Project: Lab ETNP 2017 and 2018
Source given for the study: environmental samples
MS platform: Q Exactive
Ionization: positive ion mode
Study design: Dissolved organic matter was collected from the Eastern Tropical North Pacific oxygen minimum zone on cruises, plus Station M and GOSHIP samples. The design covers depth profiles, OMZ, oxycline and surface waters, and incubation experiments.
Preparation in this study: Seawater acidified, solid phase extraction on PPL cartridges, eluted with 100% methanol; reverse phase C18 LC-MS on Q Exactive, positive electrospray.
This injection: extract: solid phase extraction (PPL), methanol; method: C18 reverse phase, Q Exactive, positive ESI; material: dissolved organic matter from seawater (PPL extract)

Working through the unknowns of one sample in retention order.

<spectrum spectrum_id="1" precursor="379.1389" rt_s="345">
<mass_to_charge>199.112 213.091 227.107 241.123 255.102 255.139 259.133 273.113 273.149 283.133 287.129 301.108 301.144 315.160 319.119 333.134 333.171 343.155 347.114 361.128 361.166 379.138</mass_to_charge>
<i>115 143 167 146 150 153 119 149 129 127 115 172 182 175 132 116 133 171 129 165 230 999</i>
<assignment>"C14H15O+" "C14H13O2+" "C15H15O2+" "C16H17O2+" "C16H15O3+" "C17H19O2+" "C16H19O3+" "C16H17O4+" "C17H21O3+" "C18H19O3+ (CH4O5 lost)" "C17H19O4+ (C2H4O4 lost)" "C17H17O5+ (C2H6O3 lost)" "C18H21O4+ (CH2O4 lost)" "" "C17H19O6+ (C2H4O2 lost)" "C18H21O6+ (CH2O2 lost)" "" "" "" "C19H21O7+ (H2O lost)" "" "precursor"</assignment>
</spectrum>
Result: Tentative composition C19H23O8+. Estimated probability 0.81.

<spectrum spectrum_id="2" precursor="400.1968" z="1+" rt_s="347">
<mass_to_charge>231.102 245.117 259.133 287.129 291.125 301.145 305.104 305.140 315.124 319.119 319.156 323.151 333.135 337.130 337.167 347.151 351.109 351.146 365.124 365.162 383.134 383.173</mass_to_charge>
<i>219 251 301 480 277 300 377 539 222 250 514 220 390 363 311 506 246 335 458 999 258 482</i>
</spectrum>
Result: C19H30NO8+; most likely C19H26O8 as [M+NH4]+. No structure assigned.

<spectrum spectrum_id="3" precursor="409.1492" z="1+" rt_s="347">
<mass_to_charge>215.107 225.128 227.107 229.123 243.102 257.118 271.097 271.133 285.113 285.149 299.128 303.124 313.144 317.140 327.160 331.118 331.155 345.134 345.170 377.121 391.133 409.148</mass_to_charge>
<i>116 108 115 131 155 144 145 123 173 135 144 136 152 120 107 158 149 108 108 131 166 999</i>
<assignment>"C14H15O2+" "C16H17O+" "C15H15O2+" "C15H17O2+" "C15H15O3+" "C16H17O3+" "C16H15O4+" "C17H19O3+" "C17H17O4+" "C18H21O3+" "C18H19O4+" "C17H19O5+" "C19H21O4+ (CH4O5 lost)" "C18H21O5+ (C2H4O4 lost)" "" "C18H19O6+ (C2H6O3 lost)" "C19H23O5+ (CH2O4 lost)" "C19H21O6+ (CH2O2 + H2O lost)" "" "" "" "precursor"</assignment>
</spectrum>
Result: C20H25O9+; most likely C20H24O9 as [M+H]+. No structure assigned. Estimated probability 0.88.

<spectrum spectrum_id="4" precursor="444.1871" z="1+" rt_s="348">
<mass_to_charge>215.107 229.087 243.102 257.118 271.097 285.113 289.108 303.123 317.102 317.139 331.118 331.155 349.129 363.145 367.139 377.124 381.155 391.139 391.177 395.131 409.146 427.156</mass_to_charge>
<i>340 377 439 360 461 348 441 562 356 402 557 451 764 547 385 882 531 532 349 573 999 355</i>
<assignment>"C14H15O2+" "C14H13O3+" "C15H15O3+" "" "" "C17H17O4+" "" "C17H19O5+" "C17H17O6+" "C18H21O5+" "C18H19O6+" "C19H23O5+" "C18H21O7+ (C2H9NO3 lost)" "C19H23O7+ (CH7NO3 lost)" "C18H23O8+ (C2H7NO2 lost)" "C19H21O8+ (CH9NO2 lost)" "C19H25O8+ (CH5NO2 lost)" "C20H23O8+ (2 H2O + NH3 lost)" "" "" "" ""</assignment>
</spectrum>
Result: C20H30NO10+; most likely C20H26O10 as [M+NH4]+. No structure assigned. Estimated probability 0.96.

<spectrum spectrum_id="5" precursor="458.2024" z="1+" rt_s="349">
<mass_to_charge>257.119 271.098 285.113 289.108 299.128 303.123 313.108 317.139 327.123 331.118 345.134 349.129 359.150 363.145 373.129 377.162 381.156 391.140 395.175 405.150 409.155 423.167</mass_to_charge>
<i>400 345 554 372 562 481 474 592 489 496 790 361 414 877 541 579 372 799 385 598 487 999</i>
<assignment>"" "" "" "" "C18H19O4+" "" "C18H17O5+" "C18H21O5+" "C19H19O5+" "C18H19O6+" "C19H21O6+" "C18H21O7+" "C20H23O6+ (CH9NO4 lost)" "C19H23O7+ (C2H9NO3 lost)" "C20H21O7+ (CH11NO3 lost)" "" "C19H25O8+ (C2H7NO2 lost)" "C20H23O8+ (CH9NO2 lost)" "" "" "" ""</assignment>
</spectrum>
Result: C21H32NO10+; most likely C21H28O10 as [M+NH4]+. No structure assigned. Estimated probability 0.97.

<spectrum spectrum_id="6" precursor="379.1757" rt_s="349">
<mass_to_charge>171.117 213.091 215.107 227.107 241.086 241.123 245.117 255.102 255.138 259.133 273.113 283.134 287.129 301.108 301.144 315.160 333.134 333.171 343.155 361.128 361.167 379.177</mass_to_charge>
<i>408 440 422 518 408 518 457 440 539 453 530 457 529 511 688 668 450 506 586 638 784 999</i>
<assignment>"C13H15+" "C14H13O2+" "C14H15O2+" "C15H15O2+" "" "C16H17O2+" "C15H17O3+" "" "C17H19O2+" "C16H19O3+" "C16H17O4+" "C18H19O3+ (C2H8O4 lost)" "C17H19O4+ (C3H8O3 lost)" "C17H17O5+ (C3H10O2 lost)" "C18H21O4+ (C2H6O3 lost)" "C19H23O4+ (CH2O2 + H2O lost)" "C18H21O6+ (C2H6O lost)" "C19H25O5+ (CH2O2 lost)" "C20H23O5+ (2 H2O lost)" "" "" "precursor"</assignment>
</spectrum>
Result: C20H27O7+; most likely C20H26O7 as [M+H]+. No structure assigned. Estimated probability 0.94.

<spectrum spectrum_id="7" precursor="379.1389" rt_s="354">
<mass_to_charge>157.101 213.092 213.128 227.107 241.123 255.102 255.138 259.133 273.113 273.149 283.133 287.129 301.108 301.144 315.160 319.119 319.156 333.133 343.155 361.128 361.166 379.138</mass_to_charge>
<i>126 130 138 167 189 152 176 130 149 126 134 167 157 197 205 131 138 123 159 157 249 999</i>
<assignment>"C12H13+" "C14H13O2+" "C15H17O+" "C15H15O2+" "C16H17O2+" "C16H15O3+" "C17H19O2+" "C16H19O3+" "C16H17O4+" "C17H21O3+" "C18H19O3+ (CH4O5 lost)" "C17H19O4+ (C2H4O4 lost)" "C17H17O5+ (C2H6O3 lost)" "C18H21O4+ (CH2O4 lost)" "" "C17H19O6+ (C2H4O2 lost)" "" "C18H21O6+ (CH2O2 lost)" "" "C19H21O7+ (H2O lost)" "" "precursor"</assignment>
</spectrum>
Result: Tentative composition C19H23O8+. Estimated probability 0.81.

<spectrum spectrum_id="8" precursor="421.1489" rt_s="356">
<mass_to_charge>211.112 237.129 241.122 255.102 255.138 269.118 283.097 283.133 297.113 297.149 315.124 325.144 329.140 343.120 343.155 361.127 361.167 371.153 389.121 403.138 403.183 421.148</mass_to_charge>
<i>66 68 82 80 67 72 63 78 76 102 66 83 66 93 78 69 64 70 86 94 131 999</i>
<assignment>"C15H15O+" "C17H17O+" "C16H17O2+" "C16H15O3+" "C17H19O2+" "C17H17O3+" "C17H15O4+" "C18H19O3+" "C18H17O4+" "C19H21O3+" "C18H19O5+" "C20H21O4+ (CH4O5 lost)" "C19H21O5+ (C2H4O4 lost)" "" "C20H23O5+ (CH2O4 lost)" "" "" "" "" "" "" "precursor"</assignment>
</spectrum>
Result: Composition C21H25O9+; not identified further. This scan alone may not settle the call. Estimated probability 0.93.

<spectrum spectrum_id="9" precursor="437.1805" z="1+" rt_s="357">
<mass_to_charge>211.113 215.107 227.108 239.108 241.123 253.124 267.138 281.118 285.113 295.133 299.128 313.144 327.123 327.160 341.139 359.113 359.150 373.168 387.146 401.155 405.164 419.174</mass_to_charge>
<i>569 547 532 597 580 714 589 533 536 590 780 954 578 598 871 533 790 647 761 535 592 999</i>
<assignment>"C15H15O+" "C14H15O2+" "C15H15O2+" "C16H15O2+" "C16H17O2+" "" "C18H19O2+" "" "C17H17O4+" "C19H19O3+" "C18H19O4+" "C19H21O4+" "C19H19O5+" "C20H23O4+" "C20H21O5+ (C2H8O4 lost)" "C19H19O7+ (C3H10O2 lost)" "C20H23O6+ (C2H6O3 lost)" "" "" "" "" ""</assignment>
</spectrum>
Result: C22H29O9+; most likely C22H28O9 as [M+H]+. No structure assigned. Estimated probability 0.95.

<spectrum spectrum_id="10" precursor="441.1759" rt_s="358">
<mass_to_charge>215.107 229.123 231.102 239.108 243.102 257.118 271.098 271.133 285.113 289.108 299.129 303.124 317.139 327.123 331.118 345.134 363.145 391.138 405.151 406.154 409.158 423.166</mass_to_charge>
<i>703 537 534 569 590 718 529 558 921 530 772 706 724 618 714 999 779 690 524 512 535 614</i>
<assignment>"C14H15O2+" "C15H17O2+" "C14H15O3+" "" "C15H15O3+" "C16H17O3+" "" "C17H19O3+" "" "C16H17O5+" "C18H19O4+" "C17H19O5+" "C18H21O5+" "C19H19O5+" "C18H19O6+" "C19H21O6+ (C2H8O4 lost)" "C19H23O7+ (C2H6O3 lost)" "" "" "" "" "C21H27O9+ (H2O lost)"</assignment>
</spectrum>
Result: C21H29O10+; most likely C21H28O10 as [M+H]+. No structure assigned. Estimated probability 0.89.

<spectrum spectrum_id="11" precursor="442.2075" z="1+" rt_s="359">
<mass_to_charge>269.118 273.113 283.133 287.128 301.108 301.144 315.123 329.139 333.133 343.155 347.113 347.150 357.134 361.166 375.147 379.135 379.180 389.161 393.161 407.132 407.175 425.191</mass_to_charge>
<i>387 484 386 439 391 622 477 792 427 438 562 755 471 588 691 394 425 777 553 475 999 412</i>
<assignment>"" "" "C18H19O3+" "" "" "C18H21O4+" "C18H19O5+" "C19H21O5+" "C18H21O6+" "C20H23O5+ (CH9NO4 lost)" "C18H19O7+ (C3H13NO2 lost)" "C19H23O6+ (C2H9NO3 lost)" "C20H21O6+ (CH11NO3 lost)" "C20H25O6+ (CH7NO3 lost)" "" "" "" "C21H25O7+ (2 H2O + NH3 lost)" "" "" "" ""</assignment>
</spectrum>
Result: C21H32NO9+; most likely C21H28O9 as [M+NH4]+. No structure assigned. Estimated probability 0.98.

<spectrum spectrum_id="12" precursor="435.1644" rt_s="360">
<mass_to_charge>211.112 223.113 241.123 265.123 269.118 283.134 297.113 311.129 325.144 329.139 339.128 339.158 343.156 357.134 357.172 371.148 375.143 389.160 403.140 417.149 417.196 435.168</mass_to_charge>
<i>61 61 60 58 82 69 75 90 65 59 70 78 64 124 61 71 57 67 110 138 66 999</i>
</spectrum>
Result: Reads as metal adduct ion. Estimated probability 0.58.

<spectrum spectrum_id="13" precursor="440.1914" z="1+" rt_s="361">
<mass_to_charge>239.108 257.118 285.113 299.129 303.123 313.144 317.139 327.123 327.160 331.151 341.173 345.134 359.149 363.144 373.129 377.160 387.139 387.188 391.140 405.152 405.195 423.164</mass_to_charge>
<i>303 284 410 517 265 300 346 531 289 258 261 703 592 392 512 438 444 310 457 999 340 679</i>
<assignment>"C16H15O2+" "C16H17O3+" "" "C18H19O4+" "C17H19O5+" "C19H21O4+" "C18H21O5+" "C19H19O5+" "C20H23O4+" "" "" "C19H21O6+ (C2H9NO3 lost)" "C20H23O6+ (CH7NO3 lost)" "C19H23O7+ (C2H7NO2 lost)" "C20H21O7+ (CH9NO2 lost)" "C20H25O7+ (CH5NO2 lost)" "" "" "C20H23O8+ (CH7NO lost)" "" "" ""</assignment>
</spectrum>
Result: C21H30NO9+; most likely C21H26O9 as [M+NH4]+. No structure assigned. Estimated probability 0.97.

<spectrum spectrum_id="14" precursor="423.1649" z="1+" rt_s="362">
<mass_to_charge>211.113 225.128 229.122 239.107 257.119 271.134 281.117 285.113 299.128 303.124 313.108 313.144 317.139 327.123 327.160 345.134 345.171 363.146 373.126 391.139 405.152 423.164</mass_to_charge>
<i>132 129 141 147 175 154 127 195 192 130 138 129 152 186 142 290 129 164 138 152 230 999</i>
<assignment>"C15H15O+" "C16H17O+" "C15H17O2+" "C16H15O2+" "C16H17O3+" "C17H19O3+" "C18H17O3+" "C17H17O4+" "C18H19O4+" "C17H19O5+" "C18H17O5+" "C19H21O4+" "C18H21O5+" "C19H19O5+ (C2H8O4 lost)" "C20H23O4+ (CH4O5 lost)" "C19H21O6+ (C2H6O3 lost)" "C20H25O5+ (CH2O4 lost)" "C19H23O7+ (C2H4O2 lost)" "" "C20H23O8+ (CH4O lost)" "" "precursor"</assignment>
</spectrum>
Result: C21H27O9+; most likely C21H26O9 as [M+H]+. No structure assigned. Estimated probability 0.88.

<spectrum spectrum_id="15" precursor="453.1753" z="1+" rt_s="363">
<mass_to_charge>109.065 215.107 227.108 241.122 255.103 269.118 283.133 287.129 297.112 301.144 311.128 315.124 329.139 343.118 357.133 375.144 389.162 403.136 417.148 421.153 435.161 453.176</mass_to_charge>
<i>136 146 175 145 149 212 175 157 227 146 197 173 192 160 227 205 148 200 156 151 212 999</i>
<assignment>"C7H9O+" "C14H15O2+" "C15H15O2+" "C16H17O2+" "C16H15O3+" "C17H17O3+" "C18H19O3+" "C17H19O4+" "" "C18H21O4+" "C19H19O4+" "C18H19O5+" "C19H21O5+" "C19H19O6+" "C20H21O6+ (C2H8O4 lost)" "C20H23O7+ (C2H6O3 lost)" "" "" "" "" "" "precursor"</assignment>
</spectrum>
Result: C22H29O10+; most likely C22H28O10 as [M+H]+. No structure assigned. Estimated probability 0.85.

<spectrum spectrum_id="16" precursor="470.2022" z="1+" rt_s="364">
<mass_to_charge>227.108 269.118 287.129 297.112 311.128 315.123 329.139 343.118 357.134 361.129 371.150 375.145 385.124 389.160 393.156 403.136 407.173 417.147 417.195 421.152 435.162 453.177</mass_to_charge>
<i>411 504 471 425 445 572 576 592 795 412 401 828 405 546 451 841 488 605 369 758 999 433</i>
<assignment>"C15H15O2+" "" "C17H19O4+" "" "C19H19O4+" "" "C19H21O5+" "C19H19O6+" "C20H21O6+" "C19H21O7+" "C21H23O6+ (CH9NO4 lost)" "C20H23O7+ (C2H9NO3 lost)" "" "C21H25O7+ (CH7NO3 lost)" "C20H25O8+ (C2H7NO2 lost)" "" "" "" "" "" "" "C22H29O10+ (NH3 lost)"</assignment>
</spectrum>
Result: C22H32NO10+; most likely C22H28O10 as [M+NH4]+. No structure assigned. Estimated probability 0.98.

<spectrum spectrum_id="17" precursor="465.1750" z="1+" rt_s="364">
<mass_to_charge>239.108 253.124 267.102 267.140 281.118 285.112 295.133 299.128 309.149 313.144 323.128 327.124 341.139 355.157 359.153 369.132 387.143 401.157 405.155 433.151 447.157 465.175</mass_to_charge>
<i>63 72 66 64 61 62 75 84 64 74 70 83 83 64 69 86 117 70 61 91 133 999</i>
<assignment>"C16H15O2+" "" "C17H15O3+" "" "C18H17O3+" "C17H17O4+" "C19H19O3+" "C18H19O4+" "C20H21O3+" "C19H21O4+" "C20H19O4+" "C19H19O5+" "C20H21O5+" "" "" "" "C21H23O7+ (C2H6O3 lost)" "" "C21H25O8+ (C2H4O2 lost)" "C22H25O9+ (CH4O lost)" "" "precursor"</assignment>
</spectrum>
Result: Tentative composition C23H29O10+. This scan alone may not settle the call. Estimated probability 0.83.

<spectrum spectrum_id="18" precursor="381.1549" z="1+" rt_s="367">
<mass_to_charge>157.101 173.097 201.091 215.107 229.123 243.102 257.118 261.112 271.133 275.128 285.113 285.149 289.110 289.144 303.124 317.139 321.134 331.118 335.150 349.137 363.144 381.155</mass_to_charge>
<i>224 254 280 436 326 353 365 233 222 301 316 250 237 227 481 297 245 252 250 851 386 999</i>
<assignment>"C12H13+" "C12H13O+" "C13H13O2+" "C14H15O2+" "C15H17O2+" "C15H15O3+" "C16H17O3+" "C15H17O4+" "C17H19O3+" "C16H19O4+" "C17H17O4+ (C2H8O4 lost)" "C18H21O3+ (CH4O5 lost)" "" "C17H21O4+ (C2H4O4 lost)" "C17H19O5+ (C2H6O3 lost)" "C18H21O5+ (CH2O2 + H2O lost)" "C17H21O6+ (C2H4O2 lost)" "C18H19O6+ (CH6O2 lost)" "C18H23O6+ (CH2O2 lost)" "" "C19H23O7+ (H2O lost)" "precursor"</assignment>
</spectrum>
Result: C19H25O8+; most likely C19H24O8 as [M+H]+. No structure assigned. Estimated probability 0.93.

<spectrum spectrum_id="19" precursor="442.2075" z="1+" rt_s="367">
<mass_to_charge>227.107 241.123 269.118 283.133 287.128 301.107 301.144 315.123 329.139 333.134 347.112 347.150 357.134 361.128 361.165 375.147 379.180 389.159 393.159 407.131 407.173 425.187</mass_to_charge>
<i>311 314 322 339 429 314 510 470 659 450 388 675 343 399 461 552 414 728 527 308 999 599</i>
<assignment>"C15H15O2+" "C16H17O2+" "" "C18H19O3+" "" "" "C18H21O4+" "C18H19O5+" "C19H21O5+" "C18H21O6+" "C18H19O7+ (C3H13NO2 lost)" "C19H23O6+ (C2H9NO3 lost)" "C20H21O6+ (CH11NO3 lost)" "C19H21O7+ (C2H11NO2 lost)" "C20H25O6+ (CH7NO3 lost)" "" "" "C21H25O7+ (2 H2O + NH3 lost)" "" "" "" ""</assignment>
</spectrum>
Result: C21H32NO9+; most likely C21H28O9 as [M+NH4]+. No structure assigned. Estimated probability 0.97.

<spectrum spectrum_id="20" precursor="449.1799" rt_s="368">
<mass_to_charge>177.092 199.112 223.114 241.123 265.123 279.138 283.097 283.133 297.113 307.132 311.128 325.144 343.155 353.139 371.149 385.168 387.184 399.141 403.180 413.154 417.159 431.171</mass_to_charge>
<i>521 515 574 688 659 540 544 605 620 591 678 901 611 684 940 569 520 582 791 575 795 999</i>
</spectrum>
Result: Reads as metal adduct ion. Estimated probability 0.62.

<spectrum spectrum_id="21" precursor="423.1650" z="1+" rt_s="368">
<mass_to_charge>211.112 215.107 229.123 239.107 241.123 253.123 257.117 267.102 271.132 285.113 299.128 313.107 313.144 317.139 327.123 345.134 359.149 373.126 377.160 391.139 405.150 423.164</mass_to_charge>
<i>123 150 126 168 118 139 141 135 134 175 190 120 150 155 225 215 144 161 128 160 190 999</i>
<assignment>"C15H15O+" "C14H15O2+" "C15H17O2+" "C16H15O2+" "C16H17O2+" "C17H17O2+" "C16H17O3+" "" "C17H19O3+" "C17H17O4+" "C18H19O4+" "C18H17O5+" "C19H21O4+" "C18H21O5+" "C19H19O5+ (C2H8O4 lost)" "C19H21O6+ (C2H6O3 lost)" "C20H23O6+ (CH2O2 + H2O lost)" "" "C20H25O7+ (CH2O2 lost)" "C20H23O8+ (CH4O lost)" "" "precursor"</assignment>
</spectrum>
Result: C21H27O9+; most likely C21H26O9 as [M+H]+. No structure assigned. Estimated probability 0.88.

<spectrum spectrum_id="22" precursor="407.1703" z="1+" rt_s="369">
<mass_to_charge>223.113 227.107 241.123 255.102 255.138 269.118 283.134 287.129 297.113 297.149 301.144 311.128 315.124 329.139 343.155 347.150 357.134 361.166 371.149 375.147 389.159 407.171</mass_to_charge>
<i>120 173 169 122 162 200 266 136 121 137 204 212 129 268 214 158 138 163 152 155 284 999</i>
<assignment>"" "C15H15O2+" "C16H17O2+" "C16H15O3+" "C17H19O2+" "C17H17O3+" "C18H19O3+" "C17H19O4+" "C18H17O4+" "C19H21O3+" "C18H21O4+" "C19H19O4+ (C2H8O4 lost)" "C18H19O5+ (C3H8O3 lost)" "C19H21O5+ (C2H6O3 lost)" "C20H23O5+ (CH2O2 + H2O lost)" "C19H23O6+ (C2H4O2 lost)" "C20H21O6+ (CH6O2 lost)" "C20H25O6+ (CH2O2 lost)" "C21H23O6+ (2 H2O lost)" "" "" "precursor"</assignment>
</spectrum>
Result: C21H27O8+; most likely C21H26O8 as [M+H]+. No structure assigned. Estimated probability 0.93.
